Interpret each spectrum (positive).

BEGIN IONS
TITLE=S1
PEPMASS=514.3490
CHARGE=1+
87.0441 10 C4H7O2+
89.0599 47
99.0442 100 C5H7O2+
99.0805 15 C6H11O+
114.0914 17 C6H12NO+
117.0547 36 C5H9O3+
129.0912 14 C7H13O2+
133.0860 34
143.1068 15 C8H15O2+
177.1122 11
182.1541 9 C11H20NO+
210.1490 40 C12H20NO2+
224.1284 13 C12H18NO3+
256.1539 10 C13H22NO4+
259.2018 9 C13H27N2O3+
337.2134 10 C18H29N2O4+
497.2953 10
514.3489 29 precursor
END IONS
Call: [M+H]+ of C26H47N3O7; a weak lead is COC(=O)CCCCCNC(=O)CCCCCNC(=O)CCCCCNC(=O)CCCCC(=O)OC or something close to it. Likely class: Fatty Acyls. Confidence 0.51. It comes off at 6.7 min.
Ranked candidates for C26H47N3O7 [M+H]+: 0.27 COC(=O)CCCCCNC(=O)CCCCCNC(=O)CCCCCNC(=O)CCCCC(=O)OC; 0.73 something else

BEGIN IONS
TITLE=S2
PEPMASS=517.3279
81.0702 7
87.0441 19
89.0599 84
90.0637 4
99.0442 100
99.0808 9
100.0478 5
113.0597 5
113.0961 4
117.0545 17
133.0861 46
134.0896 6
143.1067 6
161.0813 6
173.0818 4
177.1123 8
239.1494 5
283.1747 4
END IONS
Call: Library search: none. No confident formula. By mass alone: 143.1067 C8H15O2+, 133.0861 C6H13O3+, 117.0545 C5H9O3+, 99.0808 C6H11O+, 99.0442 C5H7O2+, 89.0599 C4H9O2+, 87.0441 C4H7O2+, 81.0702 C6H9+. Commonly read as 133.0861 (polyethylene glycol unit), 89.0599 (polyethylene glycol unit), though other structures fit. It comes off at 6.6 min.

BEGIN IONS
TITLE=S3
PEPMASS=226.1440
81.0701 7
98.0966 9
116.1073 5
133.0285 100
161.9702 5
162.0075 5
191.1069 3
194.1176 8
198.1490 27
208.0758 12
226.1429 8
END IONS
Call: Composition C12H20NO3+; not identified further. Much of the strong signal is not assigned to this ion. It comes off at 6.4 min.

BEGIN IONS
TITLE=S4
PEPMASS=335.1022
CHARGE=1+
125.0000 100 C2H6O4P+
153.0313 55 C4H10O4P+
181.0626 52 C6H14O4P+
END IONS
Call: [M+H]+ of C10H24O8P2; best candidate, uncertain: 2-diethoxyphosphoryloxyethyl diethyl phosphate, CCOP(=O)(OCC)OCCOP(=O)(OCC)OCC. Likely class: Organic phosphoric acids and derivatives. Confidence 0.70. It comes off at 6.3 min.
Ranked candidates for C10H24O8P2 [M+H]+: 0.70 2-diethoxyphosphoryloxyethyl diethyl phosphate, CCOP(=O)(OCC)OCCOP(=O)(OCC)OCC; 0.30 something else

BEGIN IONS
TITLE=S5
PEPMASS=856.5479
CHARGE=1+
87.0443 19 C4H7O2+
89.0599 100 C4H9O2+
99.0807 13 C6H11O+
113.0965 5 C7H13O+
131.0706 4
133.0861 64 C6H13O3+
143.1070 5 C8H15O2+
177.1123 14 C8H17O4+
END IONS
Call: Ion formula probably C38H82NO19+. Likely class: Organooxygen compounds. Confidence 0.66. It comes off at 6.1 min.
Ranked candidates for C38H78O19 [M+NH4]+: 0.08 CCC(CO)(COCCOCCOCCOCCOCCOCCOCCOCCO)COCCOCCOCCOCCOCCOCCOCCOCCO (in silico); 0.04 OCCOCCOCCOCCOCCOCCOCCOCCOCCCCOCCOCCOCCOCCOCCOCCOCCOCCOCCO; 0.88 something else

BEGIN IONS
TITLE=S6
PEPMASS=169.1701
81.0701 6 C6H9+ (loss of C4H12N2)
86.0966 82 C5H12N+ (loss of C5H9N)
93.0701 6
95.0493 6
95.0855 3
109.0650 7
109.1013 6 C8H13+ (loss of C2H8N2)
111.0805 10
113.1075 6 C6H13N2+ (loss of C4H8)
118.0351 4
123.1171 4 C9H15+ (loss of CH6N2)
124.1122 5 C8H14N+ (loss of C2H7N)
125.0962 9
125.1075 11 C7H13N2+ (loss of C3H8)
133.1011 3
140.1311 4
146.0299 6
169.1701 100 precursor
END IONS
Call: C10H21N2+; most likely C10H20N2 as [M+H]+. No structure assigned. Confidence 0.86. It comes off at 6.5 min.

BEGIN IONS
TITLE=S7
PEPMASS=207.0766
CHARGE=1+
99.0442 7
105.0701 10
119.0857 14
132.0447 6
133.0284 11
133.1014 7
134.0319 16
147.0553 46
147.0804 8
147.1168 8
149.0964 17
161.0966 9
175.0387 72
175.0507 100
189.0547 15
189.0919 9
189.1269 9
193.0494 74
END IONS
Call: Ion formula probably C10H11N2O3+. It comes off at 6.1 min.

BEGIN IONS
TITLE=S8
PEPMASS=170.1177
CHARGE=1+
86.0966 100 C5H12N+ (loss of C4H4O2)
94.0733 6
128.1071 37 C7H14NO+ (loss of C2H2O)
134.1046 4
170.1177 14 precursor
END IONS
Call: C9H16NO2+; most likely C9H15NO2 as [M+H]+. No structure assigned. Confidence 0.78. It comes off at 6.1 min.

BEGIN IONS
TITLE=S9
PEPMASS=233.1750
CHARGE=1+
79.0544 16 C6H7+
81.0701 75 C6H9+
97.0649 23 C6H9O+
99.0806 59 C6H11O+
115.0756 56 C6H11O2+
117.0910 17 C6H13O2+
119.0855 23 C9H11+
145.1015 19 C11H13+ (loss of CH12O4)
156.1023 14
157.1065 37
157.1223 59 C9H17O2+ (loss of C3H8O2)
173.0595 18
173.0963 18
173.1326 18
175.1123 35
187.1121 100
215.1063 41
215.1443 21
END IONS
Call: Composition C12H25O4+; not identified further. Confidence 0.99. It comes off at 6.4 min.

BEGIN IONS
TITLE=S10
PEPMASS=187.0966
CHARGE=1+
83.0494 15 C5H7O+
89.0236 6 C3H5O3+ (loss of C6H10O)
99.0806 9 C6H11O+ (loss of C3H4O3)
101.0599 7 C5H9O2+ (loss of C4H6O2)
103.0392 5 C4H7O3+ (loss of C5H8O)
111.0441 30 C6H7O2+ (loss of C3H8O2)
113.0598 3
115.0754 7 C6H11O2+ (loss of C3H4O2)
116.9520 3
118.9675 3
119.9754 5
127.0755 10 C7H11O2+ (loss of C2H4O2)
129.0547 16 C6H9O3+ (loss of C3H6O)
143.0706 4
155.0704 100 C8H11O3+ (loss of CH4O)
187.0968 70 precursor
END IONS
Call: C9H15O4+; most likely C9H14O4 as [M+H]+. No structure assigned. Confidence 0.74. It comes off at 6.6 min.

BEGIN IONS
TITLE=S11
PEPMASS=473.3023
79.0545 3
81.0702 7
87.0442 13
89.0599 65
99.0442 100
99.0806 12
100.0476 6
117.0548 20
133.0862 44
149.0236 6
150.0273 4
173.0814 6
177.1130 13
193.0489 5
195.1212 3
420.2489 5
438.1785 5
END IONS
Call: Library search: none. No confident formula. By mass alone: 133.0862 C6H13O3+, 117.0548 C5H9O3+, 99.0806 C6H11O+, 99.0442 C5H7O2+, 89.0599 C4H9O2+, 87.0442 C4H7O2+, 81.0702 C6H9+. Commonly read as 133.0862 (polyethylene glycol unit), 89.0599 (polyethylene glycol unit), though other structures fit. It comes off at 6.5 min.

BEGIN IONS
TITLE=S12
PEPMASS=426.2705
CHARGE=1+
81.0702 6 C6H9+
89.0598 5 C4H9O2+
96.0809 4 C6H10N+
99.0442 100 C5H7O2+
99.0806 10 C6H11O+
111.0441 8 C6H7O2+
143.1068 13 C8H15O2+
155.0705 5 C8H11O3+
173.0817 6 C8H13O4+
187.0968 6 C9H15O4+
217.1076 5 C10H17O5+
275.1495 12
291.1445 7
345.1703 5
373.1649 4
391.1792 8
409.1872 5
409.2444 8 C19H37O9+ (loss of NH3)
END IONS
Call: Ion formula probably C19H40NO9+. Confidence 0.53. It comes off at 6.2 min.

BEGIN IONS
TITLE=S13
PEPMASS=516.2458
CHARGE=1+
87.0442 18 C4H7O2+
89.0598 60 C4H9O2+
99.0381 7
99.0441 53 C5H7O2+
99.0805 14 C6H11O+
100.0475 9
101.0595 10 C5H9O2+
111.0440 9 C6H7O2+
113.0598 7 C6H9O2+
117.0550 8 C5H9O3+
133.0858 27 C6H13O3+
143.1067 6 C8H15O2+
149.0235 73 C8H5O3+
155.0704 16 C8H11O3+
173.0810 100 C8H13O4+
217.1067 36 C10H17O5+
237.0764 12 C12H13O5+
453.1742 17 C22H29O10+ (loss of C2H9NO)
END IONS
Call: C24H38NO11+; most likely C24H34O11 as [M+NH4]+. No structure assigned. Confidence 0.78. It comes off at 6.6 min.

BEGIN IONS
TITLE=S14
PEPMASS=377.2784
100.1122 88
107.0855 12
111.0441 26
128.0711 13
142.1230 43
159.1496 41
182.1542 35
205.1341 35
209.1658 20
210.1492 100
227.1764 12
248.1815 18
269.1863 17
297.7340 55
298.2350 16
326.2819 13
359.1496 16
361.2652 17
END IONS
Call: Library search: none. No confident formula. By mass alone: 159.1496 C8H19N2O+, 142.1230 C8H16NO+, 128.0711 C6H10NO2+, 111.0441 C6H7O2+, 107.0855 C8H11+, 100.1122 C6H14N+. It comes off at 6.2 min.

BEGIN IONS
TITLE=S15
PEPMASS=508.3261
80.0549 13
83.0495 7 C5H7O+
87.0443 14 C4H7O2+
89.0599 100
93.0698 5 C7H9+
99.0444 8 C5H7O2+
99.0804 6 C6H11O+
102.0677 17
131.0703 6 C6H11O3+
133.0860 62
135.0812 6 C9H11O+
177.1124 12
199.1262 7
221.1376 8
335.3773 5
381.1627 5
409.1591 6
413.1588 6
END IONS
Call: Ion formula probably C28H46NO7+. This scan alone may not settle the call. Confidence 0.71. It comes off at 6.3 min.

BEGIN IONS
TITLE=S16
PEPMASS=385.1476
89.0598 2 C4H9O2+
99.0439 2 C5H7O2+
99.0805 1
115.0752 2 C6H11O2+
117.0912 21 C6H13O2+
118.0944 9
127.0370 1 C4H8NaO3+
175.1331 7 C9H19O3+
176.1360 5
195.0630 23 C8H12NaO4+
213.0736 32 C8H14NaO5+
233.1735 1
234.1785 2
281.0999 30 C12H18NaO6+
299.1106 25 C12H20NaO7+ (loss of C4H6O2)
350.1670 2
368.2726 11
385.1470 100 precursor
END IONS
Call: [M+Na]+ of C16H26O9; a weak lead is CC(O)CC(=O)OC(C)CC(=O)OC(C)CC(=O)OC(C)CC(=O)O or something close to it. Likely class: Carboxylic acids and derivatives. Confidence 0.51. It comes off at 6.3 min.
Ranked candidates for C16H26O9 [M+Na]+: 0.40 CC(O)CC(=O)OC(C)CC(=O)OC(C)CC(=O)OC(C)CC(=O)O; 0.60 something else

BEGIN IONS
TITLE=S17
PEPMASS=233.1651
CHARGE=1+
81.0702 5 C6H9+
83.0858 6 C6H11+
95.0859 10 C7H11+
105.0700 7 C8H9+
107.0606 50 C6H7N2+
111.0443 5
115.0754 5
119.0857 48 C9H11+
123.0807 20 C8H11O+
143.0263 6
145.1017 7 C11H13+ (loss of C3H8N2O)
147.0804 19 C10H11O+ (loss of C4H10N2)
159.1171 5 C12H15+ (loss of C2H6N2O)
165.0911 24
173.1332 7 C13H17+ (loss of CH4N2O)
201.0686 7
218.0581 5
233.1657 100 precursor
END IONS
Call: Ion formula probably C14H21N2O+. This scan alone may not settle the call. Confidence 0.74. It comes off at 6.3 min.

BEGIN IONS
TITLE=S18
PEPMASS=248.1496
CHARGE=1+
93.0702 8 C7H9+
99.0444 15 C5H7O2+
111.0806 17 C7H11O+
113.0599 100 C6H9O2+
114.0635 62
115.0755 11 C6H11O2+
131.0707 12 C6H11O3+
132.0737 15
133.0286 9 C8H5O2+
139.0750 8 C8H11O2+
143.0708 9 C7H11O3+
161.0814 11 C7H13O4+ (loss of C4H9NO)
171.1018 18 C9H15O3+ (loss of C2H7NO2)
181.0870 8 C10H13O3+ (loss of CH9NO2)
188.1442 10
202.0864 14
230.1196 11
231.1230 13 C11H19O5+ (loss of NH3)
END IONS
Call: C11H22NO5+; most likely C11H18O5 as [M+NH4]+. No structure assigned. Confidence 0.86. It comes off at 6.1 min.

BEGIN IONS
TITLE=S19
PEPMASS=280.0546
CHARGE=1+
81.0701 4 C6H9+
93.0700 3
95.0856 11 C7H11+
99.0441 10 C5H7O2+
105.0699 5 C8H9+
113.0597 7 C6H9O2+
119.0857 74 C9H11+
123.0805 71 C8H11O+
137.0963 5 C9H13O+
147.0806 51 C10H11O+
155.1069 4 C9H15O2+
165.0912 100
183.1018 79
245.0175 28 C10H14BrO2+ (loss of H2O + NH3)
263.0280 40 C10H16BrO3+ (loss of NH3)
280.0546 5 precursor
END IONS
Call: C10H19BrNO3+; most likely C10H15BrO3 as [M+NH4]+. No structure assigned. Confidence 0.91. It comes off at 6.5 min.

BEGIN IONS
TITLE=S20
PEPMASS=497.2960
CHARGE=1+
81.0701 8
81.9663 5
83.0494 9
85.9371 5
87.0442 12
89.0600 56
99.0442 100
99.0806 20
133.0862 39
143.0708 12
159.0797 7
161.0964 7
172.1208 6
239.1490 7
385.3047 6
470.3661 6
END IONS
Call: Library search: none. No confident formula. By mass alone: 143.0708 C7H11O3+, 133.0862 C6H13O3+, 99.0806 C6H11O+, 99.0442 C5H7O2+, 89.0600 C4H9O2+, 87.0442 C4H7O2+, 83.0494 C5H7O+, 81.0701 C6H9+. Commonly read as 133.0862 (polyethylene glycol unit), 89.0600 (polyethylene glycol unit), though other structures fit. It comes off at 6.6 min.

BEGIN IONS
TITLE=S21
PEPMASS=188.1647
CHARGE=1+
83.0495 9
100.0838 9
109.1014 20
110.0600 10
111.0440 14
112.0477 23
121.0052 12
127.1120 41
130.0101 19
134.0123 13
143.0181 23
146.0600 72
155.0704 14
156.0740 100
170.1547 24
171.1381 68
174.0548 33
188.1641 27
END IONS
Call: Ion formula probably C10H22NO2+. Much of the strong signal is not assigned to this ion. It comes off at 6.6 min.

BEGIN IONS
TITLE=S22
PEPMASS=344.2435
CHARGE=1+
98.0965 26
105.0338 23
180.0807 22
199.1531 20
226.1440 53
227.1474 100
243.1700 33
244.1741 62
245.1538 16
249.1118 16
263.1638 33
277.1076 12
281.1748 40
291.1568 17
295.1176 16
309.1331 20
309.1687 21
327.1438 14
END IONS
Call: Composition C18H34NO5+; not identified further. This scan alone may not settle the call. It comes off at 6.4 min.

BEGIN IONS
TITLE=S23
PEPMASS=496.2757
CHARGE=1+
89.0598 13 C4H9O2+
99.0441 13 C5H7O2+
111.0445 12 C6H7O2+
153.0910 7 C9H13O2+
155.0706 44 C8H11O3+
163.0756 6 C10H11O2+
173.0816 42 C8H13O4+
217.1073 100 C10H17O5+
217.1278 6
261.1332 8 C12H21O6+
323.1677 12
389.1770 8
433.2071 48 C20H33O10+ (loss of C2H9NO)
443.1650 6
443.2124 8
461.1787 14
479.1914 9
496.2705 16 precursor
END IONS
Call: Ion formula probably C22H42NO11+. Confidence 0.53. It comes off at 6.1 min.

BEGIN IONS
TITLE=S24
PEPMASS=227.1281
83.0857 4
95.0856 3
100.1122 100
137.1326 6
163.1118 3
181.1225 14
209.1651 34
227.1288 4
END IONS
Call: Composition C12H19O4+; not identified further. This scan alone may not settle the call. Much of the strong signal is not assigned to this ion. It comes off at 6.3 min.

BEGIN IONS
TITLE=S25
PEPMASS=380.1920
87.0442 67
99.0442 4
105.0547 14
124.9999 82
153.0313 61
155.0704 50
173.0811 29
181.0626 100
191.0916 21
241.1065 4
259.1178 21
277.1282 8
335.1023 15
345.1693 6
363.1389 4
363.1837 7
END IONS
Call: Composition C16H30NO9+; not identified further. This scan alone may not settle the call. Much of the strong signal is not assigned to this ion. It comes off at 6.3 min.

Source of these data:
Source given for the study: environmental samples
Acquired on: Q Exactive
Study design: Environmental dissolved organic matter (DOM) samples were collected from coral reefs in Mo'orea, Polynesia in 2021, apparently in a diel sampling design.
Setting: coral reef
Material: reef water dissolved organic matter
Project: Moorea2021 Diel PearlJam Recharge
